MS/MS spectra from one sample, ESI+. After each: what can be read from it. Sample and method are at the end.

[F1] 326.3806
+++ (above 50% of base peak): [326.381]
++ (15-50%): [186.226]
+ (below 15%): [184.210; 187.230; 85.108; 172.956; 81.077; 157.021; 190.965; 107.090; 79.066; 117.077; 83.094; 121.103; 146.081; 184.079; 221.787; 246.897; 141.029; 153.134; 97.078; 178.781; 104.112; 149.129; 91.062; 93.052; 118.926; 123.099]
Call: Composition C22H48N+; not identified further. This scan alone may not settle the call. Elutes at 3.7 min.

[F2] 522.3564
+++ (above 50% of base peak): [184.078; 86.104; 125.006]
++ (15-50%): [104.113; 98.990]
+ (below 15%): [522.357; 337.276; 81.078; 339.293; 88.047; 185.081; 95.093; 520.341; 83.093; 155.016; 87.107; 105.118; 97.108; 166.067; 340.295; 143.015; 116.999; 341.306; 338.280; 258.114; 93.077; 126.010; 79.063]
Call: Composition C26H53NO7P+; not identified further. Some main peaks are unassigned, so the spectrum may be mixed. Elutes at 3.7 min.

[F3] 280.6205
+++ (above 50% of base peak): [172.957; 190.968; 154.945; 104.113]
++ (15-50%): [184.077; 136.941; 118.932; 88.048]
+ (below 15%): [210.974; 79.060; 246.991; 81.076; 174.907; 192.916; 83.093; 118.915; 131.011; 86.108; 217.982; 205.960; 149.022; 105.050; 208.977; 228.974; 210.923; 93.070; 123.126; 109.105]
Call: Reads as inorganic or metal-containing ion. Elutes at 3.7 min.

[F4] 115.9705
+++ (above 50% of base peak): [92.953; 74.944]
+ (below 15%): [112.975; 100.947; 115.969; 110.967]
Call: Reads as inorganic or metal-containing ion. Elutes at 3.8 min.

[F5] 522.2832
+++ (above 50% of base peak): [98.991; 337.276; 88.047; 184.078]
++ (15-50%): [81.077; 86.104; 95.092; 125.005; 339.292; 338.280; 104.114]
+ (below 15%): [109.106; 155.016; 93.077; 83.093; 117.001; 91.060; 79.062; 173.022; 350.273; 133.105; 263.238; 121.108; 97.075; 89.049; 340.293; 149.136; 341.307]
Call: Best ion formula, uncertain: C24H45NO9P+. Some main peaks are unassigned, so the spectrum may be mixed. Elutes at 3.9 min.

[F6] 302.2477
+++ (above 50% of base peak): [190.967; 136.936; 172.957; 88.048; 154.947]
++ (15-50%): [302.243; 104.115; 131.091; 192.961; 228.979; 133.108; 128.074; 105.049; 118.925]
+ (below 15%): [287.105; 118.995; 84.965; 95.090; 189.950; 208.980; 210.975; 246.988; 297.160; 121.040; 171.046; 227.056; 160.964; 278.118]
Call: Best ion formula, uncertain: C20H32NO+. Some main peaks are unassigned, so the spectrum may be mixed. Elutes at 4.0 min.

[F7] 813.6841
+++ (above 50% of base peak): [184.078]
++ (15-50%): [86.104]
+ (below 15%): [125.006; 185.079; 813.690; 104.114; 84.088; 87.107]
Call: C47H94N2O6P+; most likely C47H93N2O6P as [M+H]+. No structure assigned. Likely class: Sphingolipids. Elutes at 4.0 min.
Peak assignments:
- 184.078: C12H10NO+
- 813.690: C47H94N2O6P+ (precursor)

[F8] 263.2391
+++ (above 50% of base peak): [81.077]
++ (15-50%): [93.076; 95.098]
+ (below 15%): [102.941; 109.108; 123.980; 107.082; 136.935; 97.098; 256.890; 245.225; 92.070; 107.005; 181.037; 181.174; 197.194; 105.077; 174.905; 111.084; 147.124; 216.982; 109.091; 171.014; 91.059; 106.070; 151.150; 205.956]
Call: Best ion formula, uncertain: C18H31O+. This scan alone may not settle the call. Some main peaks are unassigned, so the spectrum may be mixed. Elutes at 4.0 min.

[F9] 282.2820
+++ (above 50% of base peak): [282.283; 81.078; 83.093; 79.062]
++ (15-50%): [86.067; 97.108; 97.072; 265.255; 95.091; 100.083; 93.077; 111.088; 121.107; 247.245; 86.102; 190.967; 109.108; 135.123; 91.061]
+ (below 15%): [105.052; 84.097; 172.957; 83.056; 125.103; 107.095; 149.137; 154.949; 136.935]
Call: Neutral losses: H2O + NH3 to 247.245. No confident formula. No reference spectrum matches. Elutes at 4.1 min.

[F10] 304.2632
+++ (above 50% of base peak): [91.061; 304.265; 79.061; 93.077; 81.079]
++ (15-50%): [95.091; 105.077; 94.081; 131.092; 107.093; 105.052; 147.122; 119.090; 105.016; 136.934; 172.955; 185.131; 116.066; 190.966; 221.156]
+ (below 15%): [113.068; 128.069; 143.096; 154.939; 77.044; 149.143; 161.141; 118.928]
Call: Best ion formula, uncertain: C20H34NO+. This scan alone may not settle the call. Some main peaks are unassigned, so the spectrum may be mixed. Elutes at 4.2 min.

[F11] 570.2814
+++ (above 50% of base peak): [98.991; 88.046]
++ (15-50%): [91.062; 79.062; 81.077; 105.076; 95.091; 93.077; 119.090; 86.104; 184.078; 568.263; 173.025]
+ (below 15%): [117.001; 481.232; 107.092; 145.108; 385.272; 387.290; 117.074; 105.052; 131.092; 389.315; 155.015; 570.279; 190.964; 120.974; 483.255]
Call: Best ion formula, uncertain: C28H45NO9P+. Some main peaks are unassigned, so the spectrum may be mixed. Elutes at 4.2 min.

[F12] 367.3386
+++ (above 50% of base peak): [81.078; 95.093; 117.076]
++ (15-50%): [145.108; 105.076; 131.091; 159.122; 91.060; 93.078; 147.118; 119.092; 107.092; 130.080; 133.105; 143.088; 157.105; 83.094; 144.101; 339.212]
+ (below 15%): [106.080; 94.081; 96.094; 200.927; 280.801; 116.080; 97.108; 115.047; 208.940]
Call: No confident formula. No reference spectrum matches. Elutes at 4.3 min.

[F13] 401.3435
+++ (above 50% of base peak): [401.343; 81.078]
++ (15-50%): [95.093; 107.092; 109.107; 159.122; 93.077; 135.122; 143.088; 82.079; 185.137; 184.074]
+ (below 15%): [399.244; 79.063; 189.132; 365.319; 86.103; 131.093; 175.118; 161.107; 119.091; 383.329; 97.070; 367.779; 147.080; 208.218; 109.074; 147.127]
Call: Best ion formula, uncertain: C27H45O2+. This scan alone may not settle the call. Some main peaks are unassigned, so the spectrum may be mixed. Elutes at 4.4 min.

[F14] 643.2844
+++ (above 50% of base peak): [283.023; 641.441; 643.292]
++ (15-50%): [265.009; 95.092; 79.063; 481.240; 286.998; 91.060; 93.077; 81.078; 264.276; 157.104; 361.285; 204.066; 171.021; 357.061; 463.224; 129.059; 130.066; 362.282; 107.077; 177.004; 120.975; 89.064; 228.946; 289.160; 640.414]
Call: Best ion formula, uncertain: C29H49NaO12P+. This ion alone may not settle the call. Elutes at 4.4 min.

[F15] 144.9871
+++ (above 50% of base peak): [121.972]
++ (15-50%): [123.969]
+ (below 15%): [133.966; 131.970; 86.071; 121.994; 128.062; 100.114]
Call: Reads as inorganic or metal-containing ion. Elutes at 4.4 min.

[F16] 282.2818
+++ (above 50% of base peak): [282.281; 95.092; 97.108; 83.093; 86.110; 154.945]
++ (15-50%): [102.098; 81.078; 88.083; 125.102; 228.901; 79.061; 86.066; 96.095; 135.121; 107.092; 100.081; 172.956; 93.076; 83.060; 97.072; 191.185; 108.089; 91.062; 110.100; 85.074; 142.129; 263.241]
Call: Best ion formula, uncertain: C18H36NO+. This scan alone may not settle the call. Some main peaks are unassigned, so the spectrum may be mixed. Elutes at 4.4 min.

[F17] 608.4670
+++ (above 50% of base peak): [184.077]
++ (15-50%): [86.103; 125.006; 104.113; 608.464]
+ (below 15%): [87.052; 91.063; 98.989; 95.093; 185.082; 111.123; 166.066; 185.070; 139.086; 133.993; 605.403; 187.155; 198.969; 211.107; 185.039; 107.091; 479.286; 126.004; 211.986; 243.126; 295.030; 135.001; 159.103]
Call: Likely the lipid PC O-24:0 (C32H66NO7P, [M+H]+). Elutes at 4.5 min.

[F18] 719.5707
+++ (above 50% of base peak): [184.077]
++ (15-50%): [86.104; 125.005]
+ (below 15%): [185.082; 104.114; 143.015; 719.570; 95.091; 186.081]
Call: C39H80N2O7P+; most likely C39H79N2O7P as [M+H]+. No structure assigned. Elutes at 4.7 min.
Peak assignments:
- 184.077: C12H10NO+
- 719.570: C39H80N2O7P+ (precursor)

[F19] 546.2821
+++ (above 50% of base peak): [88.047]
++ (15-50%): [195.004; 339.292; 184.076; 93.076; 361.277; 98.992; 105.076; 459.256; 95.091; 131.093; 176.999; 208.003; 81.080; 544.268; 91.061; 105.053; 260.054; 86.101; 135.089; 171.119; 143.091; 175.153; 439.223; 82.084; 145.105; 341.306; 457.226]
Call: Best ion formula, uncertain: C26H45NO9P+. This scan alone may not settle the call. Elutes at 4.7 min.

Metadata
Mass spectrometer: impact
Preparation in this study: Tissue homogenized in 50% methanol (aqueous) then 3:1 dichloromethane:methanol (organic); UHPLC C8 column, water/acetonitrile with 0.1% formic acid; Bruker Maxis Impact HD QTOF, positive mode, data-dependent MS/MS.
This injection: method: aqueous extract, LC-MS positive; run type: pooled QC
Data set: Leishmania major ear infection Apr 2017
Repository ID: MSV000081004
